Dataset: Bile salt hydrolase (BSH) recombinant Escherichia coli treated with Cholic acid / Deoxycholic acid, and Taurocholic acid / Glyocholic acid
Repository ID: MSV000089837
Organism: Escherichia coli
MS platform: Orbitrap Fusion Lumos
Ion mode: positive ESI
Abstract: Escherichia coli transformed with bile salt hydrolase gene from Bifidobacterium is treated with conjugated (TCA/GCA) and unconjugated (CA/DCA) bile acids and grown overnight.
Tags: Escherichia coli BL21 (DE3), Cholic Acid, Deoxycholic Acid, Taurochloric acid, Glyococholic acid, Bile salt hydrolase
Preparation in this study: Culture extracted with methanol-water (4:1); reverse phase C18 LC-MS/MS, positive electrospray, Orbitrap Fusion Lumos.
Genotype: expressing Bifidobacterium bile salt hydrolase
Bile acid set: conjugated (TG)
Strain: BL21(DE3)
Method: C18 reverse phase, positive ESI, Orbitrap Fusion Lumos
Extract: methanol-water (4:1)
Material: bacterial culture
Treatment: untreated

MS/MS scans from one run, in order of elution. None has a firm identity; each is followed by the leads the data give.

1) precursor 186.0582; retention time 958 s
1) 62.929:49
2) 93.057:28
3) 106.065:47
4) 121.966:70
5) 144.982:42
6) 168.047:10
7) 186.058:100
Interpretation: Reads as metal adduct ion.

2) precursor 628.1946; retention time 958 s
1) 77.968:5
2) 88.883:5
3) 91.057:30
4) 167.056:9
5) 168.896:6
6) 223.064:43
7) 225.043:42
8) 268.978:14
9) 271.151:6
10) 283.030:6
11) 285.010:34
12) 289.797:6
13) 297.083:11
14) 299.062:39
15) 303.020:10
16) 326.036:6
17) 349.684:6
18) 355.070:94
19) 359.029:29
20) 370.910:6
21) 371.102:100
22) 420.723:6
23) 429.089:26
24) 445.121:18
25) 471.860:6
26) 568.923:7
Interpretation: Reads as siloxane background ion.

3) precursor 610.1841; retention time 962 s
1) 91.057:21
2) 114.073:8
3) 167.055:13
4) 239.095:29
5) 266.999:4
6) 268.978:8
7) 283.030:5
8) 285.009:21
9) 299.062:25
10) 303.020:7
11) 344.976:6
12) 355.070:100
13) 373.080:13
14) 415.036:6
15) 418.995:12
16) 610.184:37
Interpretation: Reads as siloxane background ion.

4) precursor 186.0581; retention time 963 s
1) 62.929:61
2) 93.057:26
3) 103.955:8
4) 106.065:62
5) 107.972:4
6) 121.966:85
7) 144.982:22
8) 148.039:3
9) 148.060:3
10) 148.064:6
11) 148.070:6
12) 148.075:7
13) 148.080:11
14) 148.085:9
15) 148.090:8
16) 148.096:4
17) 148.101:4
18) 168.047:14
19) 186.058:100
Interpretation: Reads as metal adduct ion.

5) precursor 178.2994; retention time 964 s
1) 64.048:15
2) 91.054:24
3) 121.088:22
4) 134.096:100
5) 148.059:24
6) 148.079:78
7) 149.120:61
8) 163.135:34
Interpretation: Unassigned.

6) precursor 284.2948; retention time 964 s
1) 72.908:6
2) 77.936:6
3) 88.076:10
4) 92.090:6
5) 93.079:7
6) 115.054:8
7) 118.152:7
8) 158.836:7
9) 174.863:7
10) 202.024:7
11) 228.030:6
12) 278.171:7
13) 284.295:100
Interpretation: Ion formula C18H38NO+; adduct and structure open. Possibly formed in the source.

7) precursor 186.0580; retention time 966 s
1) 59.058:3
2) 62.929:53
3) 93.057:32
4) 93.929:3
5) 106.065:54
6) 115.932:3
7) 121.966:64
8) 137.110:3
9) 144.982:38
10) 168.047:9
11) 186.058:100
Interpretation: Reads as metal adduct ion.

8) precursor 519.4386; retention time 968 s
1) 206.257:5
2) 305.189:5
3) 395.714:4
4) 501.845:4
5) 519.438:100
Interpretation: Tentative composition C31H60NaO4+. This ion alone may not settle the call.

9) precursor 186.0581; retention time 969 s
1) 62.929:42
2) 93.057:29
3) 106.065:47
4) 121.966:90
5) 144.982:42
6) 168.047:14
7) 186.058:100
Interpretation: Reads as metal adduct ion.

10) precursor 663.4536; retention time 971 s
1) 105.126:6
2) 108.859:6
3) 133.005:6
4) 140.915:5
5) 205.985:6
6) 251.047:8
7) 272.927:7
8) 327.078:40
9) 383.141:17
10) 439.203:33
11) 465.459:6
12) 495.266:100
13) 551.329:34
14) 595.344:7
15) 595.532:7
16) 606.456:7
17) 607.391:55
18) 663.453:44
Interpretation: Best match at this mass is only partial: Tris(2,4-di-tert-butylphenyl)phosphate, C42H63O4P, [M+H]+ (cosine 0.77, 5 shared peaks). Ranked ion formulas (unconfirmed): C42H64O4P+ 0.72. The first would be C42H63O4P as [M+H]+. Neutral losses: C4H8 to 607.391.

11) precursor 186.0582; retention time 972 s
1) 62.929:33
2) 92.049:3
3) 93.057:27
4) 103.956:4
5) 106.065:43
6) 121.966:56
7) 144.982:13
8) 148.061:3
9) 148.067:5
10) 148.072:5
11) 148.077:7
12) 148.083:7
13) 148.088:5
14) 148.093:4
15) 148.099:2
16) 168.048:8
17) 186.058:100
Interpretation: Reads as metal adduct ion.

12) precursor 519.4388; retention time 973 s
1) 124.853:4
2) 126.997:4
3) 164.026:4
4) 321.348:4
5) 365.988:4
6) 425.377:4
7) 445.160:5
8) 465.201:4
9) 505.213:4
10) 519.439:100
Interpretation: Tentative composition C31H60NaO4+. This ion alone may not settle the call.

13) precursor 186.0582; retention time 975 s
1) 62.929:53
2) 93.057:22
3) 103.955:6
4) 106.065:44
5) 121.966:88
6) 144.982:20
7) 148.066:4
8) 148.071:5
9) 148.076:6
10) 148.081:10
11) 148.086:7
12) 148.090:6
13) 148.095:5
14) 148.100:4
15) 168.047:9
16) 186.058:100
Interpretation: Reads as metal adduct ion.

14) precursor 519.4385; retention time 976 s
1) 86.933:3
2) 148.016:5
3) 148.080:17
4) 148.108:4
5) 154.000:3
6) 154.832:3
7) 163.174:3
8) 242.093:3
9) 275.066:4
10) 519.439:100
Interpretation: Tentative composition C31H60NaO4+. This ion alone may not settle the call.

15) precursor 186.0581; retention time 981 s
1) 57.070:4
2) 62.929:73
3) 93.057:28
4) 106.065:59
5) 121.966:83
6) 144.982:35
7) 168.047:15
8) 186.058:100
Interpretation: Reads as metal adduct ion.

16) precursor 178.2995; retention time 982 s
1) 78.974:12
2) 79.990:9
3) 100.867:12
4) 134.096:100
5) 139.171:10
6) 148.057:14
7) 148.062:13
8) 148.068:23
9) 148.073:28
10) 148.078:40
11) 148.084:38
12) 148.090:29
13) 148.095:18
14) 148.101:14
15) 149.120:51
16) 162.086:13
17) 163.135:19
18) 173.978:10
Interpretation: Unknown.

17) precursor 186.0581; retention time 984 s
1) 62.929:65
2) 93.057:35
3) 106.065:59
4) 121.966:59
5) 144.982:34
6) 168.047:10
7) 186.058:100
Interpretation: Reads as metal adduct ion.

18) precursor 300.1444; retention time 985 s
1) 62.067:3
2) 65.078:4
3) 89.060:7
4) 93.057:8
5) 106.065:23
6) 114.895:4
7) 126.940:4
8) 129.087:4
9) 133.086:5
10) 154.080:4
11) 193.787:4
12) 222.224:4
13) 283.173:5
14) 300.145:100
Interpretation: Tentative composition C14H22NO6+. This spectrum alone may not be enough to confirm it.

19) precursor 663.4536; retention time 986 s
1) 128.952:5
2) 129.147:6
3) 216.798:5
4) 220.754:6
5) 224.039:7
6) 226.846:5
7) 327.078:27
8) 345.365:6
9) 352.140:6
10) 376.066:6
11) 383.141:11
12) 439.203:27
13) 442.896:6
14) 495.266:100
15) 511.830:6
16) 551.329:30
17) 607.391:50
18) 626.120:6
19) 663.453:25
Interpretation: [M+H]+ of C42H63O4P, probably Tris(2,4-di-tert-butylphenyl)phosphate, CC(C)(C)c1ccc(OP(=O)(Oc2ccc(C(C)(C)C)cc2C(C)(C)C)Oc2ccc(C(C)(C)C)cc2C(C)(C)C)c(C(C)(C)C)c1. Likely class: Organic phosphoric acids and derivatives.
Ranked candidates for C42H63O4P [M+H]+: 0.76 Tris(2,4-di-tert-butylphenyl)phosphate, CC(C)(C)c1ccc(OP(=O)(Oc2ccc(C(C)(C)C)cc2C(C)(C)C)Oc2ccc(C(C)(C)C)cc2C(C)(C)C)c(C(C)(C)C)c1; 0.04 tris(3,5-ditert-butylphenyl) phosphate, CC(C)(C)c1cc(OP(=O)(Oc2cc(C(C)(C)C)cc(C(C)(C)C)c2)Oc2cc(C(C)(C)C)cc(C(C)(C)C)c2)cc(C(C)(C)C)c1; 0.20 something else
